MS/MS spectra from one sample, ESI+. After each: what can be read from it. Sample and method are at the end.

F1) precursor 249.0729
229.0392 100
155.0703 87 C8H11O3+
197.1167 78
137.0600 77 C8H9O2+
109.0646 67 C7H9O+
81.0700 63 C6H9+
215.1280 56
232.9278 45
111.0803 40 C7H11O+
95.0491 39 C6H7O+
Annotation?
Ion formula probably C11H14NaO5+. (p = 0.50). It comes off at 1.2 min.

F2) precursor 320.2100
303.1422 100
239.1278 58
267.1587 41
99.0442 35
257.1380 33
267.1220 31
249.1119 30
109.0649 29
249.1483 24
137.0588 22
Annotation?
No annotation. It comes off at 1.3 min.

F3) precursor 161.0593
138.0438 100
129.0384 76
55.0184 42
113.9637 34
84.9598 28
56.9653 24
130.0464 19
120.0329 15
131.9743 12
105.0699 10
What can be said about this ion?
Ion formula probably C10H9O2+. This spectrum alone may not be enough to confirm it. Much of the strong signal is not assigned to this ion. It comes off at 1.5 min.

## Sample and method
Species: Homo sapiens
Mass spectrometer: Q Exactive
Material: arm skin swab
Method: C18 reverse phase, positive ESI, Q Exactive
Extract: ethanol-water (9:1)
Time: day 4
